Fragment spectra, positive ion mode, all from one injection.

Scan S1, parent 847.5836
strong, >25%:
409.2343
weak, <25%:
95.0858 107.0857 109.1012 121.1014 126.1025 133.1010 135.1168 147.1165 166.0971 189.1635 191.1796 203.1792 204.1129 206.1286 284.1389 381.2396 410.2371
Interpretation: Fragments with one fitting formula: 95.0858 C7H11+. No formula scored well. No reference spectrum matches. Elutes at 6.2 min.

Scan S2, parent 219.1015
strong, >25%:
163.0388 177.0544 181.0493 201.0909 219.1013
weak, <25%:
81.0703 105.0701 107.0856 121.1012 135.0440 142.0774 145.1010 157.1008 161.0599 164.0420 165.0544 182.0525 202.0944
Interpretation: Fragments with one fitting formula: 157.1008 C12H13+, 145.1010 C11H13+, 81.0703 C6H9+. No formula scored well. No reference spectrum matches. Elutes at 6.2 min.

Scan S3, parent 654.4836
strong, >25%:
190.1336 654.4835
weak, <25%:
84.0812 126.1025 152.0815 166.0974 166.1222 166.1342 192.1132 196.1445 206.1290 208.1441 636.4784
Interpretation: Fragments with one fitting formula: 166.0974 C8H12N3O+. No formula scored well. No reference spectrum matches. Elutes at 6.2 min.

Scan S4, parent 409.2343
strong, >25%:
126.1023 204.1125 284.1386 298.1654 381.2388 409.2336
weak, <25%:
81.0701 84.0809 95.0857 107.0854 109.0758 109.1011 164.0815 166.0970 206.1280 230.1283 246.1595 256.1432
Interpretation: Fragments with one fitting formula: 166.0970 C8H12N3O+, 109.1011 C8H13+, 109.0758 C6H9N2+, 107.0854 C8H11+, 95.0857 C7H11+, 84.0809 C5H10N+, 81.0701 C6H9+. Often a marker: 84.0809 (lysine or pipecolate immonium); isomers are possible. No formula scored well. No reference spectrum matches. Elutes at 6.2 min.

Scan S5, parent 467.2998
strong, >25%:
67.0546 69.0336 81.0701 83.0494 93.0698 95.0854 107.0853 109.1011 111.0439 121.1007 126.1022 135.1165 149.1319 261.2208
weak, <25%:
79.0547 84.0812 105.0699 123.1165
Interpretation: Fragments with one fitting formula: 135.1165 C10H15+, 123.1165 C9H15+, 121.1007 C9H13+, 109.1011 C8H13+, 107.0853 C8H11+, 105.0699 C8H9+, 95.0854 C7H11+, 93.0698 C7H9+, 84.0812 C5H10N+, 83.0494 C5H7O+, 81.0701 C6H9+, 79.0547 C6H7+, 69.0336 C4H5O+, 67.0546 C5H7+. Often a marker: 84.0812 (lysine or pipecolate immonium); isomers are possible. No formula scored well. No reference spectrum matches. Elutes at 6.2 min.

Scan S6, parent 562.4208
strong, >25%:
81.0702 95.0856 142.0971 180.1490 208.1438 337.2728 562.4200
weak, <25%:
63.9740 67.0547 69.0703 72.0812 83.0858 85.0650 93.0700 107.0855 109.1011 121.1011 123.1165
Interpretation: Fragments with one fitting formula: 142.0971 C6H12N3O+, 123.1165 C9H15+, 121.1011 C9H13+, 109.1011 C8H13+, 107.0855 C8H11+, 95.0856 C7H11+, 93.0700 C7H9+, 85.0650 C5H9O+, 83.0858 C6H11+, 81.0702 C6H9+, 72.0812 C4H10N+, 69.0703 C5H9+, 67.0547 C5H7+. No formula scored well. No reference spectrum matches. Elutes at 6.3 min.

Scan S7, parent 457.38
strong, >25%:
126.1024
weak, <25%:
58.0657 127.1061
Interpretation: Fragments with one fitting formula: 58.0657 C3H8N+. No formula scored well. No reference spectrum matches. Elutes at 6.3 min.

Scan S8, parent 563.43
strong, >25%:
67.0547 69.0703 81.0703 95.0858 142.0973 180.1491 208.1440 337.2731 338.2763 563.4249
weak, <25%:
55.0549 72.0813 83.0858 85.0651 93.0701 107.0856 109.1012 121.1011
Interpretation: Fragments with one fitting formula: 142.0973 C6H12N3O+, 121.1011 C9H13+, 109.1012 C8H13+, 107.0856 C8H11+, 95.0858 C7H11+, 93.0701 C7H9+, 85.0651 C5H9O+, 83.0858 C6H11+, 81.0703 C6H9+, 72.0813 C4H10N+, 69.0703 C5H9+, 67.0547 C5H7+, 55.0549 C4H7+. No formula scored well. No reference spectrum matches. Elutes at 6.3 min.

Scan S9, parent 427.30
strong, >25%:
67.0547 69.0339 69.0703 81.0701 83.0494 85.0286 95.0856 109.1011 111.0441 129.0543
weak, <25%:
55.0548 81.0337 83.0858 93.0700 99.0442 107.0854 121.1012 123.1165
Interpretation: Fragments with one fitting formula: 123.1165 C9H15+, 121.1012 C9H13+, 111.0441 C6H7O2+, 109.1011 C8H13+, 107.0854 C8H11+, 99.0442 C5H7O2+, 95.0856 C7H11+, 93.0700 C7H9+, 85.0286 C4H5O2+, 83.0858 C6H11+, 83.0494 C5H7O+, 81.0701 C6H9+, 81.0337 C5H5O+, 69.0703 C5H9+, 69.0339 C4H5O+, 67.0547 C5H7+, 55.0548 C4H7+. No formula scored well. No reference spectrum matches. Elutes at 6.3 min.

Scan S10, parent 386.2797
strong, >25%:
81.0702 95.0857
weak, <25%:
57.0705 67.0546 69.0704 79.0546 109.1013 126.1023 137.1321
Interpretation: Fragments with one fitting formula: 137.1321 C10H17+, 95.0857 C7H11+, 81.0702 C6H9+, 69.0704 C5H9+. No formula scored well. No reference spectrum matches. Elutes at 6.3 min.

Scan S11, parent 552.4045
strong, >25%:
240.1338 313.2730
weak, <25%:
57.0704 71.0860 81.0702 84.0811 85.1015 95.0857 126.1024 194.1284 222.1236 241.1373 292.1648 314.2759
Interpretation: Fragments with one fitting formula: 84.0811 C5H10N+, 71.0860 C5H11+, 57.0704 C4H9+. No formula scored well. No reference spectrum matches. Elutes at 6.4 min.

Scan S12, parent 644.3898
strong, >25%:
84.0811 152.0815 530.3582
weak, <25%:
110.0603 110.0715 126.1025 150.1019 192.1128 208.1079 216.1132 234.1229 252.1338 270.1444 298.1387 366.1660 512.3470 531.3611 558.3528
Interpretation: Fragments with one fitting formula: 152.0815 C7H10N3O+, 84.0811 C5H10N+. Often a marker: 84.0811 (lysine or pipecolate immonium); isomers are possible. No formula scored well. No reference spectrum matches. Elutes at 6.4 min.

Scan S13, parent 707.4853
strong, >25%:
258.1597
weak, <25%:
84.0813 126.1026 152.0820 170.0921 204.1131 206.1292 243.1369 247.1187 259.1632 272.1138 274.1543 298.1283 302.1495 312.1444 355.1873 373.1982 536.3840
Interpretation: Fragments with one fitting formula: 170.0921 C7H12N3O2+. No formula scored well. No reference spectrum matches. Elutes at 6.4 min.

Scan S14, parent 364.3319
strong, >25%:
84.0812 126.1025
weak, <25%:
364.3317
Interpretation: Fragments with one fitting formula: 84.0812 C5H10N+. Often a marker: 84.0812 (lysine or pipecolate immonium); isomers are possible. No formula scored well. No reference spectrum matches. Elutes at 6.4 min.

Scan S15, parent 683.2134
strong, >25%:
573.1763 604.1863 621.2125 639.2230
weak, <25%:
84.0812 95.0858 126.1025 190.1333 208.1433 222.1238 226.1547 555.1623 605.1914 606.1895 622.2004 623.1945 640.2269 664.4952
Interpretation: Fragments with one fitting formula: 84.0812 C5H10N+. No formula scored well. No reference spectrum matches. Elutes at 6.4 min.

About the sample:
Source: Euphorbiaceae
MS platform: Q-Exactive Plus
Preparation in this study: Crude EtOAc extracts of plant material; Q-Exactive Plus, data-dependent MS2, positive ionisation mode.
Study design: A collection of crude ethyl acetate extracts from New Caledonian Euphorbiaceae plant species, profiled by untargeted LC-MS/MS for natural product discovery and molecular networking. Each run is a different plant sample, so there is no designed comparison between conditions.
Material: plant crude extract
Setting: New Caledonia
Method: Q-Exactive Plus, ddMS2, positive mode
Extract: ethyl acetate
Dataset: New Caledonian Euphorbiaceae part1
Accession: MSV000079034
